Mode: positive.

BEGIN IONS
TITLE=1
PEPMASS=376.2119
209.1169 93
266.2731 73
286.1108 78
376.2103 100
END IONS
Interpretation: Tentative composition C21H30NO5+. This ion alone may not settle the call. RT 6.4 min. Collision energy 23.

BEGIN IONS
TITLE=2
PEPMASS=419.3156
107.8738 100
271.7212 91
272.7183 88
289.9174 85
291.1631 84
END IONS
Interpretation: Tentative composition C26H43O4+. This scan alone may not settle the call. Some main peaks are unassigned, so the spectrum may be mixed. RT 6.6 min. Collision energy 23.

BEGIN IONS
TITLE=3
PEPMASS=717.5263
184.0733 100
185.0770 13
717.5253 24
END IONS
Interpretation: Tentative composition C39H75NO8P+. RT 6.4 min. Collision energy 23.

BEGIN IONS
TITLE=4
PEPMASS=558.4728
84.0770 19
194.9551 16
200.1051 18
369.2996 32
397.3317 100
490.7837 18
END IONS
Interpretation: Tentative composition C32H64NO6+. RT 6.6 min. Collision energy 23.
Annotated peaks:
  397.3317 = C24H45O4+ (C8H19NO2 lost)
  369.2996 = C22H41O4+ (C10H23NO2 lost)

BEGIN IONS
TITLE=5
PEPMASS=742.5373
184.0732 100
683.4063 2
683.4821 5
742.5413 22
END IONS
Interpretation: Tentative composition C41H77NO8P+. RT 6.6 min. Collision energy 23.
Annotated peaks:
  742.5413 = C41H77NO8P+ (precursor)
  184.0732 = C5H15NO4P+

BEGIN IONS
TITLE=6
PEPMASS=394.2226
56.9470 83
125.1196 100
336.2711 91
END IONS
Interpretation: Tentative composition C21H32NO6+. This scan alone may not settle the call. RT 6.6 min. Collision energy 23.

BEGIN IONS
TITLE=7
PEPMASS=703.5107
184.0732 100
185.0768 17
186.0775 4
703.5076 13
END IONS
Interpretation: Lipid PC 30:2 (C38H72NO8P, [M+H]+); chains and positions are not fixed. What was isolated is the M+1 isotope of that ion. Confidence 0.93. RT 6.5 min. Collision energy 23.

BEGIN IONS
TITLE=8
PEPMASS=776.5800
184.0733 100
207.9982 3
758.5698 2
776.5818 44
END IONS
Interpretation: Likely the lipid PC 34:1;O (C42H82NO9P, [M+H]+). Confidence 0.73. RT 6.6 min. Collision energy 23.
Annotated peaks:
  776.5818 = C42H83NO9P+ (precursor)
  184.0733 = C5H15NO4P+

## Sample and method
Organism or sample type: Homo sapiens
Acquired on: Thermo Orbitrap Exploris 240
Study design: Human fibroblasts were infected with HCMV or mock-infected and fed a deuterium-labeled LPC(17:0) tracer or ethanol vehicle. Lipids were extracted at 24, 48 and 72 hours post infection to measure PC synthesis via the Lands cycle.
Strain: HFF-hTERT fibroblasts
Treatment: mock infection
Material: cultured fibroblast cells
Time: 48 hours post infection
This injection: infection status: Uninfected
Study: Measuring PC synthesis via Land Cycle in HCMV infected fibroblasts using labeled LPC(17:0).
